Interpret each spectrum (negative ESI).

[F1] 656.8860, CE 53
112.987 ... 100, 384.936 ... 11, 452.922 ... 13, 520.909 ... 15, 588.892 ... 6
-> Likely inorganic or metal-containing ion. Estimated probability 0.80. RT = 11.6 min

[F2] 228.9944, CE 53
68.996 ... 100 CF3-, 112.987 ... 29, 182.990 ... 7 C3HF6O2-
-> Tentative composition C4H3F6O4-. Estimated probability 0.84. RT = 11.6 min

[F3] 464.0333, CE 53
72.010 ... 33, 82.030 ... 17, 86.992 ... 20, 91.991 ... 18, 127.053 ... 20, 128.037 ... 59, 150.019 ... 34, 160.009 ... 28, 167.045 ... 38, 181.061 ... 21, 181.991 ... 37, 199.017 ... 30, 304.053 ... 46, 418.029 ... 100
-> Losses from the precursor: CH2O2 to 418.029. Small ions: 72.010 C2H2NO2-. RT = 11.6 min

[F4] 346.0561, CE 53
78.959 ... 100 O3P- metaphosphate, 91.991 ... 5, 96.971 ... 5, 107.038 ... 7, 134.049 ... 10, 346.057 ... 7 precursor
-> Likely adenosine 5'-monophosphate, Nc1ncnc2c1ncn2C1OC(COP(=O)(O)O)C(O)C1O (C10H14N5O7P, [M-H]-). Class: Purine nucleotides. Estimated probability 0.84. RT = 11.6 min.
Candidates for C10H14N5O7P [M-H]-, with the chance of each: adenosine 5'-monophosphate, Nc1ncnc2c1ncn2C1OC(COP(=O)(O)O)C(O)C1O, p=0.84 | not listed, p=0.16

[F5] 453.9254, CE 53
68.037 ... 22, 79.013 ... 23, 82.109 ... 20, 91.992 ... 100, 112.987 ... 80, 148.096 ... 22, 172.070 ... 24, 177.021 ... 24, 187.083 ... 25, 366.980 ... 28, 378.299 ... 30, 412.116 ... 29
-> Likely inorganic or metal-containing ion. This scan alone may not settle the call. Estimated probability 0.78. RT = 11.7 min

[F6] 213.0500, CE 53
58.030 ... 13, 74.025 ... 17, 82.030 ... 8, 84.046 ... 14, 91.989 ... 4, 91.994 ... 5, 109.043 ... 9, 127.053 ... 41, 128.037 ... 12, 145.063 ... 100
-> Small ions: 84.046 C4H6NO-, 82.030 C4H4NO-, 74.025 C2H4NO2-, 58.030 C2H4NO-. RT = 11.8 min

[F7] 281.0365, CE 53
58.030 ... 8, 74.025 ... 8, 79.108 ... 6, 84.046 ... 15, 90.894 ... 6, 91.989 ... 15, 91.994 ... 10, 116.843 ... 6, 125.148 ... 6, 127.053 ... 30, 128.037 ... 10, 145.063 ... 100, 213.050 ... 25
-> Small ions: 84.046 C4H6NO-, 74.025 C2H4NO2-, 58.030 C2H4NO-. RT = 11.8 min

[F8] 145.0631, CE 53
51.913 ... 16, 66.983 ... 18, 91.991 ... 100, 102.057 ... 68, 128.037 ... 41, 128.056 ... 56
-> Losses from the precursor: NH3 to 128.037, HNCO to 102.057. RT = 11.8 min

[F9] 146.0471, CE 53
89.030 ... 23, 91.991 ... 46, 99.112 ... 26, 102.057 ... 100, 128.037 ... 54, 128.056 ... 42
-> Losses from the precursor: H2O to 128.037, CO2 to 102.057. The spectrum may be mixed. RT = 11.9 min

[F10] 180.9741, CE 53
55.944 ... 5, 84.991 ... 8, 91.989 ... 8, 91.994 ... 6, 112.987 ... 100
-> Likely inorganic or metal-containing ion. Estimated probability 0.80. RT = 11.9 min

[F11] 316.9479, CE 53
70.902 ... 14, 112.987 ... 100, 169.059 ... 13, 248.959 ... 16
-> Likely inorganic or metal-containing ion. Estimated probability 0.65. RT = 11.9 min

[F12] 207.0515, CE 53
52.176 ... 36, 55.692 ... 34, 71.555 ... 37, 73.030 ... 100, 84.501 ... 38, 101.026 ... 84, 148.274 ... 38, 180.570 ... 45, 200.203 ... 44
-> Ion formula C7H11O7-; adduct and structure open. This scan alone may not settle the call. Much of the strong signal is not assigned to this ion. RT = 11.9 min

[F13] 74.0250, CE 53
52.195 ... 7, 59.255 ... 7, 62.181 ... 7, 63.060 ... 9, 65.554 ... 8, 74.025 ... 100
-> Tentative composition C2H4NO2-. May be an in-source fragment. RT = 11.9 min

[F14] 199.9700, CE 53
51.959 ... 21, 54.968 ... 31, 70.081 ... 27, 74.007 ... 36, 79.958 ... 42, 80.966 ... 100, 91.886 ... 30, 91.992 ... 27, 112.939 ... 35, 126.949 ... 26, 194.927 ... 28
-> Likely inorganic or metal-containing ion. Estimated probability 0.65. RT = 11.9 min

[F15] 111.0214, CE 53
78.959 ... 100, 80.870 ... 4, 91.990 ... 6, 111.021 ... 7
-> Likely inorganic or metal-containing ion. This scan alone may not settle the call. Estimated probability 0.78. RT = 11.9 min

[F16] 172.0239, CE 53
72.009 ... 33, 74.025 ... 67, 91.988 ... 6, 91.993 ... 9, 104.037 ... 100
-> Small ions: 74.025 C2H4NO2-, 72.009 C2H2NO2-. RT = 12.0 min

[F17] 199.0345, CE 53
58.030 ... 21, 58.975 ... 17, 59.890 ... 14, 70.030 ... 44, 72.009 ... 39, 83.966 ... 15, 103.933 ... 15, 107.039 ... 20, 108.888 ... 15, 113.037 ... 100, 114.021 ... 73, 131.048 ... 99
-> Small ions: 72.009 C2H2NO2-, 70.030 C3H4NO-, 58.030 C2H4NO-. RT = 12.0 min

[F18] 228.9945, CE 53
68.996 ... 100 CF3-, 112.987 ... 27, 182.989 ... 7 C3HF6O2-
-> Tentative composition C4H3F6O4-. Estimated probability 0.84. RT = 12.0 min

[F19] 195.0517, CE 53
59.014 ... 42 C2H3O2-, 75.009 ... 100 C2H3O3-, 91.992 ... 17, 163.137 ... 19, 195.051 ... 76 precursor
-> [M-H]- of C6H12O7; probably Gluconic acid, O=C(O)C(O)C(O)C(O)C(O)CO or a near isomer. This scan alone may not settle the call. Estimated probability 0.77. RT = 12.0 min.
Candidates for C6H12O7 [M-H]-, with the chance of each: Gluconic acid, O=C(O)C(O)C(O)C(O)C(O)CO, p=0.77 | not listed, p=0.23

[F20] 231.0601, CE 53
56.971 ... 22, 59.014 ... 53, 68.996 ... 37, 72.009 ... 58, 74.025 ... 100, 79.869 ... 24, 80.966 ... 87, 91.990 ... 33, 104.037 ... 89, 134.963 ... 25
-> Small ions: 74.025 C2H4NO2-, 72.009 C2H2NO2-, 59.014 C2H3O2-. RT = 12.0 min

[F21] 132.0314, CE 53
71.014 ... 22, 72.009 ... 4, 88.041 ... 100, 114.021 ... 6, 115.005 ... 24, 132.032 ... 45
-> Losses from the precursor: NH3 to 115.005, CO2 to 88.041. Small ions: 71.014 C3H3O2-. RT = 12.1 min

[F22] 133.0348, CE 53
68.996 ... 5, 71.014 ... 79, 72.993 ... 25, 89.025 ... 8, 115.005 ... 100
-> Small ions: 71.014 C3H3O2-. The spectrum may be mixed. RT = 12.1 min

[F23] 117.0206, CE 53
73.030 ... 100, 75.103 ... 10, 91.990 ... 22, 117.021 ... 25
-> Ion formula C5HN4-; adduct and structure open. This ion alone may not settle the call. RT = 12.1 min

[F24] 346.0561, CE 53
58.903 ... 5, 59.016 ... 5, 78.959 ... 100 O3P- metaphosphate, 91.991 ... 19, 107.038 ... 7, 119.871 ... 5, 134.049 ... 6
-> Likely adenosine 5'-monophosphate, Nc1ncnc2c1ncn2C1OC(COP(=O)(O)O)C(O)C1O (C10H14N5O7P, [M-H]-). Class: Purine nucleotides. Estimated probability 0.79. RT = 12.1 min.
Candidates for C10H14N5O7P [M-H]-, with the chance of each: adenosine 5'-monophosphate, Nc1ncnc2c1ncn2C1OC(COP(=O)(O)O)C(O)C1O, p=0.79 | not listed, p=0.21

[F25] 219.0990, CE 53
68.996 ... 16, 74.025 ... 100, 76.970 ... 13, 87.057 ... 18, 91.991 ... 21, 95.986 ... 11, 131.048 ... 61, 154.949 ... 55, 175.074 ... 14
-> [M-H]- of C8H16N2O5; a weak lead is threonyl-threonine, CC(O)C(N)C(=O)NC(C(=O)O)C(C)O or something close to it. RT = 12.2 min

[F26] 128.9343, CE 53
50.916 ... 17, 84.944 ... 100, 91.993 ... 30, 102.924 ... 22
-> Likely inorganic or metal-containing ion. Estimated probability 0.65. The spectrum may be mixed. RT = 12.2 min

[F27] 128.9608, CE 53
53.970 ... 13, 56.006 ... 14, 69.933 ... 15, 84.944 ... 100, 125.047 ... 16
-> Likely inorganic or metal-containing ion. Estimated probability 0.65. The spectrum may be mixed. RT = 12.2 min

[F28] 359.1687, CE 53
57.934 ... 14, 58.030 ... 43 C2H4NO-, 73.041 ... 66 C2H5N2O-, 91.992 ... 31, 131.084 ... 100, 144.116 ... 79, 173.106 ... 18, 201.137 ... 78 C8H17N4O2-, 229.142 ... 16 C8H17N6O2-, 329.157 ... 19, 359.169 ... 91 precursor
-> Tentative composition C13H23N6O6-. Estimated probability 0.50. RT = 12.3 min

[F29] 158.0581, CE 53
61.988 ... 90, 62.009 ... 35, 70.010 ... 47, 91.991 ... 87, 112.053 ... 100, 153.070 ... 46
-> Tentative composition C3H13NO4P-. RT = 12.3 min

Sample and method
Instrument: Thermo Q Exactive Orbitrap
Sample: run type: pooled QC; material: Duodenum; sample source: Quality Control; treatment group: Quality Control; chromatography: HILIC; Merck SeQuant ZIC-HILIC (150 x 2.1 mm, 5 µm)
Dataset: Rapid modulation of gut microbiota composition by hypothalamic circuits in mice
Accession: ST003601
